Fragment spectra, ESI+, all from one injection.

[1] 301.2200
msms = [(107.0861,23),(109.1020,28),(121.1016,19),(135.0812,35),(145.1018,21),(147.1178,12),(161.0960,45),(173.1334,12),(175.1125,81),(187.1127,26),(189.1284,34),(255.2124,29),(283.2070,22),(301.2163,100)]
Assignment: By mass alone: 109.1020 C8H13+. Observed at 5.2 min.

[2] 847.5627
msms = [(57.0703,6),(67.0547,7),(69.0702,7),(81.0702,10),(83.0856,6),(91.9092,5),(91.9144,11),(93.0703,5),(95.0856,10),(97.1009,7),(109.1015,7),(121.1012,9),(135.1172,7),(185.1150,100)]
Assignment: By mass alone: 121.1012 C9H13+, 95.0856 C7H11+, 81.0702 C6H9+. Observed at 10.6 min.

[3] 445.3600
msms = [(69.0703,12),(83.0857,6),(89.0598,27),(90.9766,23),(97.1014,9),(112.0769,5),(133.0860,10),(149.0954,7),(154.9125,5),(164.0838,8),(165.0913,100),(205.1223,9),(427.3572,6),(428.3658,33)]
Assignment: By mass alone: 133.0860 C6H13O3+, 89.0598 C4H9O2+, 69.0703 C5H9+. Possible markers: 89.0598 (polyethylene glycol unit). Observed at 8.8 min.

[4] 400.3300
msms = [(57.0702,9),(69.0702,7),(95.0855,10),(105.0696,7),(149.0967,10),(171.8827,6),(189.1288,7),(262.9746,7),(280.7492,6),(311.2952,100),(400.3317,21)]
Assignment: By mass alone: 149.0967 C10H13O+, 95.0855 C7H11+, 57.0702 C4H9+. Observed at 7.7 min.

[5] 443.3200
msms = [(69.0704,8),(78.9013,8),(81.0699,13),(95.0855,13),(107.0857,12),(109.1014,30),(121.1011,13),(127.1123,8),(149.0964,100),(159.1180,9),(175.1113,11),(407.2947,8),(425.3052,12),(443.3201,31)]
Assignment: By mass alone: 149.0964 C10H13O+, 121.1011 C9H13+, 109.1014 C8H13+. Observed at 5.4 min.

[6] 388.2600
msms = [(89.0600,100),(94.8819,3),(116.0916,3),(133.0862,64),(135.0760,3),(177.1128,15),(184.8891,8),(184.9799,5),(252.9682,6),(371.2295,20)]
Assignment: Ranked ion formulas (unconfirmed): C20H39NO4P+ 0.09. By mass alone: 133.0862 C6H13O3+, 89.0600 C4H9O2+. Possible markers: 133.0862 (polyethylene glycol unit), 89.0600 (polyethylene glycol unit). Observed at 11.7 min.

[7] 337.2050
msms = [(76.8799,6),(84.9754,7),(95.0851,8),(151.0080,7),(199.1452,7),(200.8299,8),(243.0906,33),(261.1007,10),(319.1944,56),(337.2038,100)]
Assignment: Neutral losses: H2O to 319.1944. By mass alone: 95.0851 C7H11+. Observed at 6.6 min.

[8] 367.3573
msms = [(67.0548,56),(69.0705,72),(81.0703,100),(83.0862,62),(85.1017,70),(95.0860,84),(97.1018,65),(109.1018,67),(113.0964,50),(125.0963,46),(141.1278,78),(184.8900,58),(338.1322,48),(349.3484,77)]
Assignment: Tentatively the lipid FA 24:1 (C24H46O2, [M+H]+). Observed at 9.0 min.

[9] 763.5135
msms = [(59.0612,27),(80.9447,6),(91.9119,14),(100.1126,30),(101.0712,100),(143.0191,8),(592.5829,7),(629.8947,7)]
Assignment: By mass alone: 101.0712 C4H9N2O+, 100.1126 C6H14N+, 59.0612 C2H7N2+. Observed at 10.6 min.

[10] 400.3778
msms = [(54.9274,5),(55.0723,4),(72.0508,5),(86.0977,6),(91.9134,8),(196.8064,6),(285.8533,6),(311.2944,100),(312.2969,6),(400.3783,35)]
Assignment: Best ion formula, uncertain: C24H50NO3+. A better scan would help confirm this. Observed at 7.7 min.
Ranked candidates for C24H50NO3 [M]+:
2-hydroxyethyl-dimethyl-(2-octadecanoyloxyethyl)azanium, CCCCCCCCCCCCCCCCCC(=O)OCC[N+](C)(C)CCO: 33%
not listed: 67%

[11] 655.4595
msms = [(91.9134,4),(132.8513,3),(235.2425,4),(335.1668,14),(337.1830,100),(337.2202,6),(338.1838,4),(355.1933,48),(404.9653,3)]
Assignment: Ranked ion formulas (unconfirmed): C37H67O7S+ 0.22. Observed at 7.0 min.

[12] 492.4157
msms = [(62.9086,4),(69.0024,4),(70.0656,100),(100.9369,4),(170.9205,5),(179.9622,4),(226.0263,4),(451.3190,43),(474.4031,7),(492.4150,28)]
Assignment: Best ion formula, uncertain: C29H54N3O3+. Another ion of the same compound would help confirm this. Observed at 7.8 min.

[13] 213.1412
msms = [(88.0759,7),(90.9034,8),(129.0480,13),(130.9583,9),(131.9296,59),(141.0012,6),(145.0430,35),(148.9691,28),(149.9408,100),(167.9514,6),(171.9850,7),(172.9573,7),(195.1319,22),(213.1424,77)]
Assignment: Neutral losses: H2O to 195.1319. Observed at 6.5 min.

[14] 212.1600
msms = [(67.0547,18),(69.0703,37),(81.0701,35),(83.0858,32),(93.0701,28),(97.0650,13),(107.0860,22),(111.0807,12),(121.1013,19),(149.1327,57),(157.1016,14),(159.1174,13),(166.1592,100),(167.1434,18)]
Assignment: Unknown. Observed at 4.0 min.

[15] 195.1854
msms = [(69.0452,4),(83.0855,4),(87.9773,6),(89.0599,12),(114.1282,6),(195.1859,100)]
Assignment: Composition C12H23N2+; not identified further. Observed at 11.2 min.

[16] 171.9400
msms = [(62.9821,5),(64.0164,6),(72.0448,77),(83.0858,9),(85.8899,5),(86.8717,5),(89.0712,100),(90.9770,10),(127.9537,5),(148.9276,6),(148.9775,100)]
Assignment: No confident match or formula. Observed at 11.2 min.

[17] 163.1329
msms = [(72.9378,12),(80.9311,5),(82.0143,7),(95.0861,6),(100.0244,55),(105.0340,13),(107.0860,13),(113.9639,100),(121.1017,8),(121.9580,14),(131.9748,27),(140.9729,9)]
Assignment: Unknown. Observed at 7.2 min.

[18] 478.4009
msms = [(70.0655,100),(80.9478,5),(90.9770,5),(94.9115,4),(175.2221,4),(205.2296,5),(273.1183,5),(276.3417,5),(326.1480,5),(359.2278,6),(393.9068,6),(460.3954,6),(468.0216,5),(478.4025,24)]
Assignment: Best ion formula, uncertain: C28H52N3O3+. Another ion of the same compound would help confirm this. Observed at 7.5 min.

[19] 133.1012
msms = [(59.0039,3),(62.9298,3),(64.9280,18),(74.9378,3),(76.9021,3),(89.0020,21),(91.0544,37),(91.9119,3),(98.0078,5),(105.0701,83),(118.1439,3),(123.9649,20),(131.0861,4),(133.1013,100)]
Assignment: C10H13+; most likely C10H14O as [M+H-H2O]+. No structure assigned. A better scan would help confirm this. Observed at 4.6 min.
Ranked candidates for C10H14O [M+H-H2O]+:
p-Cymen-8-ol, Cc1ccc(C(C)(C)O)cc1: 9%
Cuminyl alcohol, CC(C)c1ccc(CO)cc1: 3%
not listed: 88%

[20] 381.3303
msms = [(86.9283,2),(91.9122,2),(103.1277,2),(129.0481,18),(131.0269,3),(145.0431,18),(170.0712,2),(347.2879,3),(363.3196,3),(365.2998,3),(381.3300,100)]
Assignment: Neutral losses: H2O to 363.3196. By mass alone: 170.0712 C10H8N3+. Observed at 7.9 min.

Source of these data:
Source: Rattus norvegicus
MS platform: Q Exactive
Preparation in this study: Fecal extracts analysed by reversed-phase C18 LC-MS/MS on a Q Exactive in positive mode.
Treatment: prebiotic diet
Setting: normal light-dark cycle
Material: feces
Dataset: ONR Primary - Rat - fecal
Tags: ONR, Stool, metabolomics, sleep, GNPS
Accession: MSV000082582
